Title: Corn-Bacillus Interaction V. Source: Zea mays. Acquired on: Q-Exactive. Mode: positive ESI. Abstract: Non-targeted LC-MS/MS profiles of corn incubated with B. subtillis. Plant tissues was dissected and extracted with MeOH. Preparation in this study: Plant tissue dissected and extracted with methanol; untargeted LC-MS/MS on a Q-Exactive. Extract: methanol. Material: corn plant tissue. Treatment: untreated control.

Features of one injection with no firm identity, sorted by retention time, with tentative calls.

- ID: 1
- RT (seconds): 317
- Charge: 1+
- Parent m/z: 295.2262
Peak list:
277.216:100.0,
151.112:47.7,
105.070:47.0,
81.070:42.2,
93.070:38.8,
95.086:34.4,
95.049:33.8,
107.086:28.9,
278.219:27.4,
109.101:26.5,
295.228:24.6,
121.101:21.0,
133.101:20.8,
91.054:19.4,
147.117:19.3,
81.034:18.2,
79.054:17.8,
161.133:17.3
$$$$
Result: C18H31O3+; most likely C18H30O3 as [M+H]+. No structure assigned. Likely class: Fatty Acyls.
Peaks:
  295.228 C18H31O3+ (precursor)
  277.216 C18H29O2+ (loss of H2O)
  161.133 C12H17+
  151.112 C10H15O+
  147.117 C11H15+
  133.101 C10H13+
  121.101 C9H13+
  109.101 C8H13+
  107.086 C8H11+
  105.070 C8H9+
  95.086 C7H11+
  95.049 C6H7O+
  93.070 C7H9+
  91.054 C7H7+
  81.070 C6H9+
  81.034 C5H5O+
  79.054 C6H7+

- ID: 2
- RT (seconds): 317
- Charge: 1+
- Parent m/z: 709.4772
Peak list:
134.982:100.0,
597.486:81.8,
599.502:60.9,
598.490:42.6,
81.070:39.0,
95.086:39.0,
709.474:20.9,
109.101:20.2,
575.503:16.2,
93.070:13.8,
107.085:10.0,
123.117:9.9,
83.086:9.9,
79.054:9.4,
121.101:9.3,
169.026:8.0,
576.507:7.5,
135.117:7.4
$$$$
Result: C38H71NaO8P+; most likely C38H71O8P as [M+Na]+. No structure assigned. Likely class: Glycerophospholipids.
Structure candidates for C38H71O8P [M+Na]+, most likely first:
  0.30 CCCCCC=CCC=CCCCCCCCC(=O)OC(COC(=O)CCCCCCCCCCCCCCC)COP(=O)(O)OC
  0.07 CCCC=CCC=CCCCCCCCC(=O)OC(COC(=O)CCCCCCCCCCCCCCCCC)COP(=O)(O)OC
  0.63 something else
Peaks:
  709.474 C38H71NaO8P+ (precursor)
  599.502 C37H68NaO4+
  135.117 C10H15+
  134.982 CH5NaO4P+
  123.117 C9H15+
  121.101 C9H13+
  109.101 C8H13+
  107.085 C8H11+
  95.086 C7H11+
  93.070 C7H9+
  83.086 C6H11+
  81.070 C6H9+
  79.054 C6H7+

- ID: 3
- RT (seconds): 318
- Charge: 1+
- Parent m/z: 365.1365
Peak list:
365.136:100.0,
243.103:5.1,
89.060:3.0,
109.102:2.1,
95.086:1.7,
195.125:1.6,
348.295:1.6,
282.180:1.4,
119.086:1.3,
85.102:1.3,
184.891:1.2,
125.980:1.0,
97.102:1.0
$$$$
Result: The ion is C20H22NaO5+. Another ion of the same compound would help confirm this.

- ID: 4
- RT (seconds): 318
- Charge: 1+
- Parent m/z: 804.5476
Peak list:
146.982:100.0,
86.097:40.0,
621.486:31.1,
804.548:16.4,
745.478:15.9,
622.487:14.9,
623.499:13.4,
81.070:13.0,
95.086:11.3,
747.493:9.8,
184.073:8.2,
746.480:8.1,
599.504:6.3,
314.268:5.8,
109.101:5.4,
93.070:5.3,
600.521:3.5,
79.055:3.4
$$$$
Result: Tentatively the lipid PC 36:4 (C44H80NO8P, [M+Na]+).
Peaks:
  804.548 C44H80NNaO8P+ (precursor)
  747.493 C41H73NaO8P+ (loss of C3H7N)
  745.478 C41H71NaO8P+ (loss of C3H9N)
  314.268 C18H36NO3+
  146.982 C2H5NaO4P+
  109.101 C8H13+
  95.086 C7H11+
  93.070 C7H9+
  86.097 C5H12N+
  81.070 C6H9+

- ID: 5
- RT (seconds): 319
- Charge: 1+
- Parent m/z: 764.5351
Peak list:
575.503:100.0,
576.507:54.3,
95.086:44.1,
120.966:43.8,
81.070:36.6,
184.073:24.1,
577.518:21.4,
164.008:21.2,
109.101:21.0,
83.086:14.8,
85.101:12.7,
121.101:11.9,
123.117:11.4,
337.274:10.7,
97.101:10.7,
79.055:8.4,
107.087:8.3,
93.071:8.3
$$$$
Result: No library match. No formula scored well. Small ions: 123.117 C9H15+, 121.101 C9H13+, 109.101 C8H13+, 97.101 C7H13+, 95.086 C7H11+, 93.071 C7H9+, 85.101 C6H13+, 83.086 C6H11+, 81.070 C6H9+, 79.055 C6H7+.

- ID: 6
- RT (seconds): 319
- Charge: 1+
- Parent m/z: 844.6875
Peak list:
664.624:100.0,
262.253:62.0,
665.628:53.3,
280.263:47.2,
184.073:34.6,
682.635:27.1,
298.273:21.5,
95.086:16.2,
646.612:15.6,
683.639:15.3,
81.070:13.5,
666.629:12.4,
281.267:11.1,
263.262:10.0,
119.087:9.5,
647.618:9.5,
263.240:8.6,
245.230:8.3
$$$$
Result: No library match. No formula scored well. Precursor loses C6H10O5 to 682.635, C6H12O6 to 664.624. Small ions: 95.086 C7H11+, 81.070 C6H9+.

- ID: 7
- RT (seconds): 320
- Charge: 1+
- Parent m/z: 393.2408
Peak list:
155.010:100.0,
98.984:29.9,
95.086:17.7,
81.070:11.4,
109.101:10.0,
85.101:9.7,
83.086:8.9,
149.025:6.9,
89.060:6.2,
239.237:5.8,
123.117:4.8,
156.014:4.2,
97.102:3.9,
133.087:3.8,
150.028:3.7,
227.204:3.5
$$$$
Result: The ion is C19H38O6P+. Likely class: Glycerophospholipids.
Peaks:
  239.237 C16H31O+
  155.010 C3H8O5P+
  123.117 C9H15+
  109.101 C8H13+
  98.984 H4O4P+
  95.086 C7H11+
  89.060 C4H9O2+
  85.101 C6H13+
  83.086 C6H11+
  81.070 C6H9+

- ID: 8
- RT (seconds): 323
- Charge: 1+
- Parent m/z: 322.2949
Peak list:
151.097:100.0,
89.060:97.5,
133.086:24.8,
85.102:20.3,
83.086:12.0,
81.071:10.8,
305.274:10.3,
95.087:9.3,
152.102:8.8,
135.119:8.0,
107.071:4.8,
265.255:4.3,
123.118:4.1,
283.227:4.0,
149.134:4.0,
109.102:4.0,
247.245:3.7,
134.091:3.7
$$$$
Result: Tentatively 2-[2-(2-undecoxyethoxy)ethoxy]ethanol, CCCCCCCCCCCOCCOCCOCCO or a related isomer (C17H36O4, [M+NH4]+).
Structure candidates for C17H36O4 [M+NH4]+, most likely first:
  0.67 2-[2-(2-undecoxyethoxy)ethoxy]ethanol, CCCCCCCCCCCOCCOCCOCCO
  0.07 2-[2-[2-(9-methyldecoxy)ethoxy]ethoxy]ethanol, CC(C)CCCCCCCCOCCOCCOCCO
  0.26 something else
Peaks:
  151.097 C6H15O4+
  123.118 C9H15+
  95.087 C7H11+
  85.102 C6H13+
  83.086 C6H11+
  81.071 C6H9+

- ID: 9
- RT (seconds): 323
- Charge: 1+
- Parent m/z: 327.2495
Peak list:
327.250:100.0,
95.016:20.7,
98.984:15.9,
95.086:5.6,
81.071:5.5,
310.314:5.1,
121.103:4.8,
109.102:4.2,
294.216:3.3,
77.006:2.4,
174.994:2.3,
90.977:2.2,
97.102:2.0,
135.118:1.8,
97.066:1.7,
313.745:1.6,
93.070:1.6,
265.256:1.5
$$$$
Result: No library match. No formula scored well. Small ions: 109.102 C8H13+, 97.102 C7H13+, 95.086 C7H11+, 93.070 C7H9+, 81.071 C6H9+.

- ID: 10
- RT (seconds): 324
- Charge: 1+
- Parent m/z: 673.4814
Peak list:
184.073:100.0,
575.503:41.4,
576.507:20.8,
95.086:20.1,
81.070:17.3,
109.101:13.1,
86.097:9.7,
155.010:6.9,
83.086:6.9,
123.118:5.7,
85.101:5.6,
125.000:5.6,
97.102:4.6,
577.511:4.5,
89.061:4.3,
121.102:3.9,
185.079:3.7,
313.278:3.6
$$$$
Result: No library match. No formula scored well. Precursor loses H3PO4 to 575.503. Small ions: 109.101 C8H13+, 95.086 C7H11+, 86.097 C5H12N+, 85.101 C6H13+, 83.086 C6H11+, 81.070 C6H9+.

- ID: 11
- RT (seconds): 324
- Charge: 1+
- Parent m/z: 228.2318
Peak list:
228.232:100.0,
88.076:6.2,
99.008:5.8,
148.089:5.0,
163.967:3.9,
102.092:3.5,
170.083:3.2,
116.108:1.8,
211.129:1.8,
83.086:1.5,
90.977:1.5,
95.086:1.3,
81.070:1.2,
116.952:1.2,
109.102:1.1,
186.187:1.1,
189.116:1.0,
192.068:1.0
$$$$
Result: C14H30NO+; most likely C14H29NO as [M+H]+. No structure assigned.

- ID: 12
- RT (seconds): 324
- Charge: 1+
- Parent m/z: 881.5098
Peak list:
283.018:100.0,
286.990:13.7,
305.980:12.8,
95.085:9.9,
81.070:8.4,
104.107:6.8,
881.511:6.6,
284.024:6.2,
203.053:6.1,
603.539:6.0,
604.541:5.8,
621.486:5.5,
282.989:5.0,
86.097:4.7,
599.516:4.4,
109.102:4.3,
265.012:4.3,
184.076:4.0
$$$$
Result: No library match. No formula scored well. Small ions: 104.107 C5H14NO+, 95.085 C7H11+, 81.070 C6H9+.

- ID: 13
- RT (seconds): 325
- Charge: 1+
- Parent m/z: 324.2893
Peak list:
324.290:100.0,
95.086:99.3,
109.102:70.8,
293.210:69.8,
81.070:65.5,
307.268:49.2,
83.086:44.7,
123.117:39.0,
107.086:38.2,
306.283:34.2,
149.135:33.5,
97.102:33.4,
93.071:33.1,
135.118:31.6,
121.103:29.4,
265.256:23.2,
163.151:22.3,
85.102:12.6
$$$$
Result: The ion is C20H38NO2+. This scan alone may not settle the call.

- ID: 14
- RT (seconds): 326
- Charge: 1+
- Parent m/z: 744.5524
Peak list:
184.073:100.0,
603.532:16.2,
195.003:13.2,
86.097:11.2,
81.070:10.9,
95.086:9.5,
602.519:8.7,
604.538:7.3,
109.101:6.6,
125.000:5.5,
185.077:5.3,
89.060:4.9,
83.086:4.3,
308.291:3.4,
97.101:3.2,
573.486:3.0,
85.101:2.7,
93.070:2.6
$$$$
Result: Ion formula probably C41H79NO8P+.
Peaks:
  603.532 C39H71O4+
  184.073 C5H15NO4P+
  125.000 C2H6O4P+
  109.101 C8H13+
  95.086 C7H11+
  86.097 C5H12N+
  83.086 C6H11+
  81.070 C6H9+

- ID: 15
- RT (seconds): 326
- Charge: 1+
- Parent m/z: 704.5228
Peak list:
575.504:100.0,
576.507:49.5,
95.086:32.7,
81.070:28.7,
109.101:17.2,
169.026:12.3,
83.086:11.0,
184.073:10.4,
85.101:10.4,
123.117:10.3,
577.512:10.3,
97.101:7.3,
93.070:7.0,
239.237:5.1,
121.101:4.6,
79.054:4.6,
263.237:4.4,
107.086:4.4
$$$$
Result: C38H75NO8P+; most likely C38H71O8P as [M+NH4]+. No structure assigned. Likely class: Glycerophospholipids.
Structure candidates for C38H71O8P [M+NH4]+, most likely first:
  0.30 CCCCCC=CCC=CCCCCCCCC(=O)OC(COC(=O)CCCCCCCCCCCCCCC)COP(=O)(O)OC
  0.04 CCCCCC=CCC=CCCCCCCCC(=O)OCC(COP(=O)(O)OC)OC(=O)CCCCCCCCCCCCCCC (in silico)
  0.66 something else
Peaks:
  575.504 C37H67O4+
  263.237 C18H31O+
  239.237 C16H31O+
  184.073 C5H15NO4P+
  169.026 C4H10O5P+
  123.117 C9H15+
  121.101 C9H13+
  109.101 C8H13+
  107.086 C8H11+
  97.101 C7H13+
  95.086 C7H11+
  93.070 C7H9+
  85.101 C6H13+
  83.086 C6H11+
  81.070 C6H9+
  79.054 C6H7+

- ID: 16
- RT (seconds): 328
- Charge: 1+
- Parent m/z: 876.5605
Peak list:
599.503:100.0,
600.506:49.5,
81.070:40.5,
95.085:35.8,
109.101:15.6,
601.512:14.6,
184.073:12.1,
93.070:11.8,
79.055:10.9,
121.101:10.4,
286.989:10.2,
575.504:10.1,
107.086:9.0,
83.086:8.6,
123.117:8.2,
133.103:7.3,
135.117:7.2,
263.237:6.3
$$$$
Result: Tentatively the lipid PI 36:4 (C45H79O13P, [M+NH4]+).
Peaks:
  599.503 C39H67O4+
  575.504 C37H67O4+
  263.237 C18H31O+
  184.073 C5H15NO4P+
  135.117 C10H15+
  123.117 C9H15+
  121.101 C9H13+
  109.101 C8H13+
  107.086 C8H11+
  95.085 C7H11+
  93.070 C7H9+
  83.086 C6H11+
  81.070 C6H9+
  79.055 C6H7+

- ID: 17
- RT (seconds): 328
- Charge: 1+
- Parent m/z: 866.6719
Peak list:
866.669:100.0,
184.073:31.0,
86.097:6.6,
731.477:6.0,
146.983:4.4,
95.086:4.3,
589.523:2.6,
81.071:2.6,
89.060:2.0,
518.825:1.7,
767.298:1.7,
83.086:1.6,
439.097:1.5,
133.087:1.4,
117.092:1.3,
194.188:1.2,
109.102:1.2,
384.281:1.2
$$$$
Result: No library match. No formula scored well. Small ions: 95.086 C7H11+, 89.060 C4H9O2+, 86.097 C5H12N+, 83.086 C6H11+, 81.071 C6H9+.

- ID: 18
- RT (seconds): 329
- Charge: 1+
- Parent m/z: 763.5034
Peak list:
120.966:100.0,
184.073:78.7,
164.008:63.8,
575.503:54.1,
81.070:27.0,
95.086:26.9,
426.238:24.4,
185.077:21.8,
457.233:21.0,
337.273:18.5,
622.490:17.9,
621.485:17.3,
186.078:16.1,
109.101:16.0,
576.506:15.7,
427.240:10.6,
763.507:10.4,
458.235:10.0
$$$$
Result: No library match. No formula scored well. Small ions: 109.101 C8H13+, 95.086 C7H11+, 81.070 C6H9+.

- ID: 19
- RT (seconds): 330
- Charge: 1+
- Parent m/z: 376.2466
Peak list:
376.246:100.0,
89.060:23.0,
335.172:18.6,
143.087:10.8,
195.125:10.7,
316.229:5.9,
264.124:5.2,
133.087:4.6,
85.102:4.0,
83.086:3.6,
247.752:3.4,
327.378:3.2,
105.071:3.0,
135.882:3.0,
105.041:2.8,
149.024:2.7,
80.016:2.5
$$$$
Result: The ion is C20H35NNaO4+. Another ion of the same compound would help confirm this.

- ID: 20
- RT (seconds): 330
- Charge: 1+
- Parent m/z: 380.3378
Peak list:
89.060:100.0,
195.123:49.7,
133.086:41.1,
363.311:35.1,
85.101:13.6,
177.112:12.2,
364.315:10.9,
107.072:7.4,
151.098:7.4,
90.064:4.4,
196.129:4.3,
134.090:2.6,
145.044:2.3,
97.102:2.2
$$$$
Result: Likely 3,6,9,12-Tetraoxatetracosan-1-ol, CCCCCCCCCCCCOCCOCCOCCOCCO or a close isomer (C20H42O5, [M+NH4]+). Likely class: Organooxygen compounds.
Structure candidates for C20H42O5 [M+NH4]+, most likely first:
  0.82 3,6,9,12-Tetraoxatetracosan-1-ol, CCCCCCCCCCCCOCCOCCOCCOCCO
  0.06 2-[2-[2-[2-(3-methylundecoxy)ethoxy]ethoxy]ethoxy]ethanol, CCCCCCCCC(C)CCOCCOCCOCCOCCO
  0.12 something else
Peaks:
  363.311 C20H43O5+ (loss of NH3)
  195.123 C8H19O5+
  85.101 C6H13+

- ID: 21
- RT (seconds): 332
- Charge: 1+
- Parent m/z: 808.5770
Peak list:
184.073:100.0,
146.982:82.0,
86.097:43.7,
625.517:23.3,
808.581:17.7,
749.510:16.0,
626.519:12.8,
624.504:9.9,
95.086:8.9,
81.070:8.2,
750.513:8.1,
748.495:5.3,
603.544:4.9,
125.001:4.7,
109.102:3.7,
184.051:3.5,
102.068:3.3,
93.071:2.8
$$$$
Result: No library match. No formula scored well. Small ions: 95.086 C7H11+, 86.097 C5H12N+, 81.070 C6H9+.

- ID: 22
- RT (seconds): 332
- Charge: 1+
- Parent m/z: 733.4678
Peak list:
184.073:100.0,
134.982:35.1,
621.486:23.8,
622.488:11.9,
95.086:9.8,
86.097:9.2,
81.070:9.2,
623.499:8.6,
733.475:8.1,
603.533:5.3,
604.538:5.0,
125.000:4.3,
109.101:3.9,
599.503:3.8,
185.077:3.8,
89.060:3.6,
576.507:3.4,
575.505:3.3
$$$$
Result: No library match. No formula scored well. Small ions: 95.086 C7H11+, 86.097 C5H12N+, 81.070 C6H9+.

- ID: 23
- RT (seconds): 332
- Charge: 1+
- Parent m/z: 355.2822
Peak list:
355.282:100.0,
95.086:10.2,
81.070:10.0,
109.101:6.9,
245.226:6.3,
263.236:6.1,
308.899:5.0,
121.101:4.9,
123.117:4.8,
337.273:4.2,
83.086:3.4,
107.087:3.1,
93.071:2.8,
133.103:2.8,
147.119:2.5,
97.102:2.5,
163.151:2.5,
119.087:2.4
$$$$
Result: C21H39O4+; most likely C21H38O4 as [M+H]+. No structure assigned.
Peaks:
  355.282 C21H39O4+ (precursor)
  337.273 C21H37O3+ (loss of H2O)
  263.236 C18H31O+ (loss of C3H8O3)
  245.226 C18H29+
  123.117 C9H15+
  121.101 C9H13+
  109.101 C8H13+
  95.086 C7H11+
  93.071 C7H9+
  83.086 C6H11+
  81.070 C6H9+

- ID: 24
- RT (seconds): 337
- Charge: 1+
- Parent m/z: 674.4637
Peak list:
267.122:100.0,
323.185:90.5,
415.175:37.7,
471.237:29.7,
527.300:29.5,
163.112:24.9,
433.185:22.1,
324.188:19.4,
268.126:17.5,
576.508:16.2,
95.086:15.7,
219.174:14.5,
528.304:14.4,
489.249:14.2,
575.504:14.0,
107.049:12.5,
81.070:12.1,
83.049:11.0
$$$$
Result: [M+NH4]+ of C39H60O8, probably CC(C)(C)c1cc(CCC(=O)OCC(CO)(CO)COC(=O)CCc2cc(C(C)(C)C)c(O)c(C(C)(C)C)c2)cc(C(C)(C)C)c1O. Likely class: Benzene and substituted derivatives.
Structure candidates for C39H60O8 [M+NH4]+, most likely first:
  0.73 CC(C)(C)c1cc(CCC(=O)OCC(CO)(CO)COC(=O)CCc2cc(C(C)(C)C)c(O)c(C(C)(C)C)c2)cc(C(C)(C)C)c1O
  0.27 something else
Peaks:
  489.249 C27H37O8+
  433.185 C23H29O8+
  323.185 C18H27O5+
  267.122 C14H19O5+
  219.174 C15H23O+
  163.112 C11H15O+
  107.049 C7H7O+ hydroxybenzyl
  95.086 C7H11+
  83.049 C5H7O+
  81.070 C6H9+

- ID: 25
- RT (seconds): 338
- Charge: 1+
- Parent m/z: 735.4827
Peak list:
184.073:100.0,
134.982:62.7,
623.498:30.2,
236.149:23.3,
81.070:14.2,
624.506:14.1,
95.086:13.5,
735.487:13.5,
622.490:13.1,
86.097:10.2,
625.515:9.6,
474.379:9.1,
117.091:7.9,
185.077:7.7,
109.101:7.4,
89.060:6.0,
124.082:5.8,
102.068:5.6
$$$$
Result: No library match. No formula scored well. Small ions: 117.091 C6H13O2+, 109.101 C8H13+, 95.086 C7H11+, 89.060 C4H9O2+, 86.097 C5H12N+, 81.070 C6H9+.
